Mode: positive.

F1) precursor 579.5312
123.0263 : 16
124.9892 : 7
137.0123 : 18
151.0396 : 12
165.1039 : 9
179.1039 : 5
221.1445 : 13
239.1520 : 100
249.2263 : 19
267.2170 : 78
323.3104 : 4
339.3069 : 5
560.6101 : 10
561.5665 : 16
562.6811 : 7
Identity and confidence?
The ion is C37H71O4+. This scan alone may not settle the call. Elutes at 3801 s.

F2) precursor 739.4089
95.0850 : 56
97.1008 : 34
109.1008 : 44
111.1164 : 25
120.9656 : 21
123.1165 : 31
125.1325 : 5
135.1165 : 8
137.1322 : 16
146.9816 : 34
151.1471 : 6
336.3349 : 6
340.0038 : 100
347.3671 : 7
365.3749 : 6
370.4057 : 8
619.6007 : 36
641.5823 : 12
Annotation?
Fragments with one fitting formula: 137.1322 C10H17+, 135.1165 C10H15+, 125.1325 C9H17+, 123.1165 C9H15+, 111.1164 C8H15+, 109.1008 C8H13+, 97.1008 C7H13+, 95.0850 C7H11+. No formula scored well. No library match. Elutes at 3801 s.

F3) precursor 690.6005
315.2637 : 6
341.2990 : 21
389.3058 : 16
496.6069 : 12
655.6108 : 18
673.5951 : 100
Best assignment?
The ion is C43H80NO5+. This scan alone may not settle the call. Elutes at 3803 s.

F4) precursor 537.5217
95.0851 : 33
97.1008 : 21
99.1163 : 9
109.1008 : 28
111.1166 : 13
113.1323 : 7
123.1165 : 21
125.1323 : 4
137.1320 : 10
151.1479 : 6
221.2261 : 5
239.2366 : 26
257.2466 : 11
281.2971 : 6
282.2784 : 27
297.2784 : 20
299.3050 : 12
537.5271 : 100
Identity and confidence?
Fragments with one fitting formula: 151.1479 C11H19+, 137.1320 C10H17+, 125.1323 C9H17+, 123.1165 C9H15+, 113.1323 C8H17+, 111.1166 C8H15+, 109.1008 C8H13+, 99.1163 C7H15+, 97.1008 C7H13+, 95.0851 C7H11+. No formula scored well. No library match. Elutes at 3807 s.

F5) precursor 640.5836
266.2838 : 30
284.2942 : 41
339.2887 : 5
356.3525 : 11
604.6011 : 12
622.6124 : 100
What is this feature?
The ion is C39H78NO5+. Some main peaks are unassigned, so the spectrum may be mixed. Elutes at 3810 s.

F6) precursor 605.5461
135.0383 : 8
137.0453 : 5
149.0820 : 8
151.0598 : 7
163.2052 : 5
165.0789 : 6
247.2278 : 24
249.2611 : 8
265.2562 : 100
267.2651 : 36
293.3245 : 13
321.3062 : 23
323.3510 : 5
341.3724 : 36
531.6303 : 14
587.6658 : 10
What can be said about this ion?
The ion is C39H73O4+. This scan alone may not settle the call. Elutes at 3812 s.

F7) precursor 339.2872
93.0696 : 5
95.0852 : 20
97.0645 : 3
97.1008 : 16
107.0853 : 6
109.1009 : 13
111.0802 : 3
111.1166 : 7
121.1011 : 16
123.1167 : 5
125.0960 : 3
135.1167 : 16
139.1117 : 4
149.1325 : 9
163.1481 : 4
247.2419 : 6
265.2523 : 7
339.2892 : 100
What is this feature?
Likely formula C21H40O4 ([M+H-H2O]+, ion C21H39O3+). Estimated probability 0.84. Elutes at 3816 s.
Peak assignments: 93.0696: C7H9+; 95.0852: C7H11+; 97.0645: C6H9O+; 97.1008: C7H13+; 107.0853: C8H11+; 109.1009: C8H13+; 111.0802: C7H11O+; 111.1166: C8H15+; 121.1011: C9H13+; 123.1167: C9H15+; 125.0960: C8H13O+; 135.1167: C10H15+; 139.1117: C9H15O+; 149.1325: C11H17+ (loss of C10H22O3); 163.1481: C12H19+ (loss of C9H20O3); 247.2419: C18H31+ (loss of C3H8O3); 265.2523: C18H33O+ (loss of C3H6O2); 339.2892: C21H39O3+ (precursor)

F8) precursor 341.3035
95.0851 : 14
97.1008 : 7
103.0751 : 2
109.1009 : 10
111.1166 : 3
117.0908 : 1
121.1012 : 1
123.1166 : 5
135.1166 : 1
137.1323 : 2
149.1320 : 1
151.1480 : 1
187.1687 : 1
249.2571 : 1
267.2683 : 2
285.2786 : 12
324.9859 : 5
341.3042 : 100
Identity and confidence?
The ion is C21H41O3+. Likely class: Glycerolipids. This scan alone may not settle the call. Estimated probability 0.98. Elutes at 3819 s.
Peak assignments: 95.0851: C7H11+; 97.1008: C7H13+; 103.0751: C5H11O2+; 109.1009: C8H13+; 111.1166: C8H15+; 117.0908: C6H13O2+; 121.1012: C9H13+; 123.1166: C9H15+; 135.1166: C10H15+; 137.1323: C10H17+; 149.1320: C11H17+ (loss of C10H24O3); 151.1480: C11H19+ (loss of C10H22O3); 187.1687: C11H23O2+ (loss of C10H18O); 249.2571: C18H33+ (loss of C3H8O3); 267.2683: C18H35O+ (loss of C3H6O2); 285.2786: C18H37O2+ (loss of C3H4O); 341.3042: C21H41O3+ (precursor)

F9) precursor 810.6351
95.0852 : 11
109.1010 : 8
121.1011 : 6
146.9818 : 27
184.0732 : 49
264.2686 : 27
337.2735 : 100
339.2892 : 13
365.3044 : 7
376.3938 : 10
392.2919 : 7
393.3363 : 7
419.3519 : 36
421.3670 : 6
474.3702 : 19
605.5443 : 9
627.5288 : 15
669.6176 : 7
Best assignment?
Ion formula probably C47H89NO7P+. Estimated probability 0.59. Elutes at 3828 s.
Peak assignments: 95.0852: C7H11+; 109.1010: C8H13+; 121.1011: C9H13+; 184.0732: C5H15NO4P+; 264.2686: C18H34N+; 337.2735: C21H37O3+; 339.2892: C21H39O3+; 365.3044: C23H41O3+; 376.3938: C26H50N+; 392.2919: C20H43NO4P+; 393.3363: C25H45O3+; 419.3519: C27H47O3+; 421.3670: C27H49O3+; 474.3702: C26H53NO4P+; 669.6176: C45H81O3+ (loss of C2H8NO4P)

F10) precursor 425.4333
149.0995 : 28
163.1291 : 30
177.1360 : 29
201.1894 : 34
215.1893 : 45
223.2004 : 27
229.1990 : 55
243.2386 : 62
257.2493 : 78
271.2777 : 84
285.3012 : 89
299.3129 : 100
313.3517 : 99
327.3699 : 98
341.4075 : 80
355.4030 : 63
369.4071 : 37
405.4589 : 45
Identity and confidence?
Ion formula probably C28H57O2+. Some main peaks are unassigned, so the spectrum may be mixed. Elutes at 3831 s.

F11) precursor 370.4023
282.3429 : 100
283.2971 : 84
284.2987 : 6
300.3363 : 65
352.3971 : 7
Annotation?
The ion is C24H52NO+. This scan alone may not settle the call. Elutes at 3835 s.

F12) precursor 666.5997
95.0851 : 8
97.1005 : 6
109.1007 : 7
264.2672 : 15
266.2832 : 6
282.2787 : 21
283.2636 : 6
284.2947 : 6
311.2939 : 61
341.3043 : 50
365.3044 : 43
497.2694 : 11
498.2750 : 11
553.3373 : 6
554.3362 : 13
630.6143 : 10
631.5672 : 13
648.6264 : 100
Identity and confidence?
The ion is C41H80NO5+. Likely class: Glycerolipids. Estimated probability 1.00. Elutes at 3838 s.
Peak assignments: 95.0851: C7H11+; 97.1005: C7H13+; 109.1007: C8H13+; 264.2672: C18H34N+; 266.2832: C18H36N+; 282.2787: C18H36NO+; 283.2636: C18H35O2+; 284.2947: C18H38NO+; 311.2939: C20H39O2+; 341.3043: C21H41O3+; 365.3044: C23H41O3+; 631.5672: C41H75O4+ (loss of H2O + NH3)

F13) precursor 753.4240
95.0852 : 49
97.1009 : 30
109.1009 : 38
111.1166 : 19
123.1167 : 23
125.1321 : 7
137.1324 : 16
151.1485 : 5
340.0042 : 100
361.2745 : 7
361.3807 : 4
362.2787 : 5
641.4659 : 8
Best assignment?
Fragments with one fitting formula: 151.1485 C11H19+, 137.1324 C10H17+, 125.1321 C9H17+, 123.1167 C9H15+, 111.1166 C8H15+, 109.1009 C8H13+, 97.1009 C7H13+, 95.0852 C7H11+. No formula scored well. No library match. Elutes at 3849 s.

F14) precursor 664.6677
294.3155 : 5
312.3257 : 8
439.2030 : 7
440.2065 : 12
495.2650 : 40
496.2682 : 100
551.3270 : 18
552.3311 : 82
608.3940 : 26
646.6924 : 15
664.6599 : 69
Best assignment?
Likely inorganic or metal-containing ion. This scan alone may not settle the call. Estimated probability 0.78. Elutes at 3852 s.

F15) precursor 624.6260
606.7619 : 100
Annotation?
Ion formula probably C40H82NO3+. Another ion of the same compound would help confirm this. Some main peaks are unassigned, so the spectrum may be mixed. Elutes at 3867 s.

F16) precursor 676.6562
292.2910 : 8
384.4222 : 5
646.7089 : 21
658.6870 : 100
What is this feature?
Likely inorganic or metal-containing ion. Estimated probability 0.80. Elutes at 3873 s.

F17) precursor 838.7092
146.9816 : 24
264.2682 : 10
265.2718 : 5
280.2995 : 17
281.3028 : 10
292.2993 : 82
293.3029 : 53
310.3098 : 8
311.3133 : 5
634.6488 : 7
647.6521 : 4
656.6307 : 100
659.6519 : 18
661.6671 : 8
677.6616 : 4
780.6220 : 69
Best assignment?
A weak lead: HexCer 44:2;O2, C50H95NO8, [M+H]+. Estimated probability 0.57. Elutes at 3879 s.
Peak assignments: 264.2682: C18H34N+; 280.2995: C19H38N+; 292.2993: C20H38N+; 310.3098: C20H40NO+; 634.6488: C42H84NO2+; 677.6616: C48H85O+ (loss of C2H11NO7)

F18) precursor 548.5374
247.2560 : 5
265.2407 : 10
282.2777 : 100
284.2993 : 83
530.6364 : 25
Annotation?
A weak lead: Cer 36:1;O2, C36H71NO3, [M+H-H2O]+. Estimated probability 0.64. Elutes at 3884 s.
Peak assignments: 282.2777: C18H36NO+

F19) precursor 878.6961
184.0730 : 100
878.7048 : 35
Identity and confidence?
Likely formula C52H96NO7P ([M+H]+, ion C52H97NO7P+). This scan alone may not settle the call. Estimated probability 0.75. Elutes at 3884 s.
Peak assignments: 184.0730: C5H15NO4P+; 878.7048: C52H97NO7P+ (precursor)

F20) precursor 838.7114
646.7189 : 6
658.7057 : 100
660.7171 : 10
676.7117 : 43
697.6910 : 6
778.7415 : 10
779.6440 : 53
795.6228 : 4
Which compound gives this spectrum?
The ion is C50H96NO8+. This scan alone may not settle the call. Elutes at 3886 s.

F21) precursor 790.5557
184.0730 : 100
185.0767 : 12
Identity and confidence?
Likely formula C42H80NO10P ([M+H]+, ion C42H81NO10P+). This scan alone may not settle the call. Estimated probability 0.86. Elutes at 3889 s.
Peak assignments: 184.0730: C5H15NO4P+

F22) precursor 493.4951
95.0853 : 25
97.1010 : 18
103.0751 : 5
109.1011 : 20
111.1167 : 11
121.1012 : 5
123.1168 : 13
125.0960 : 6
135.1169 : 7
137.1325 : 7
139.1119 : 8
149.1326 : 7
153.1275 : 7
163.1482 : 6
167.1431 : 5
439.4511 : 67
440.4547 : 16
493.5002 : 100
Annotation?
Ion formula probably C33H65O2+. This scan alone may not settle the call. Estimated probability 0.72. Elutes at 3892 s.
Peak assignments: 95.0853: C7H11+; 97.1010: C7H13+; 103.0751: C5H11O2+; 109.1011: C8H13+; 111.1167: C8H15+; 121.1012: C9H13+; 123.1168: C9H15+; 125.0960: C8H13O+; 135.1169: C10H15+; 137.1325: C10H17+; 139.1119: C9H15O+; 149.1326: C11H17+; 153.1275: C10H17O+; 163.1482: C12H19+; 167.1431: C11H19O+; 439.4511: C29H59O2+ (loss of C4H6); 493.5002: C33H65O2+ (precursor)

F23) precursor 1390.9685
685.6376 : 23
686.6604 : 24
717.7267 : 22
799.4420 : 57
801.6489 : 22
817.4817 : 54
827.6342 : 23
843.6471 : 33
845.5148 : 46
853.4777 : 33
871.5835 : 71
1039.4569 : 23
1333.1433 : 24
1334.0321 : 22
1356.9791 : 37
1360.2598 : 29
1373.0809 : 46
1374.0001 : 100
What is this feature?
Ion formula probably C75H142NO17P2+. Some main peaks are unassigned, so the spectrum may be mixed. Elutes at 3897 s.

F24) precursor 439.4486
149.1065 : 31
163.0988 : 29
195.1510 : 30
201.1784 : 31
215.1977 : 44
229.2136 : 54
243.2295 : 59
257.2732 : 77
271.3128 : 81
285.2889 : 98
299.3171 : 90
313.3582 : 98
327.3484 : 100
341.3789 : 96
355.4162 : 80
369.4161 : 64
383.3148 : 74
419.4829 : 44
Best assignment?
Ion formula probably C29H59O2+. Some main peaks are unassigned, so the spectrum may be mixed. Elutes at 3900 s.

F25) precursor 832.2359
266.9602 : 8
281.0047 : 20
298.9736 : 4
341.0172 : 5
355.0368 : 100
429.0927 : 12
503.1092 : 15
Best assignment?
Likely siloxane background ion. This scan alone may not settle the call. Estimated probability 0.93. Elutes at 3912 s.

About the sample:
Organism or sample type: Homo sapiens
Mass spectrometer: LTQ Orbitrap Velos
Material: Calu-3 2B4 cells
Method: lipidomics, positive mode
Time: 12 hours
Treatment: icMERS-CoV infection
Title: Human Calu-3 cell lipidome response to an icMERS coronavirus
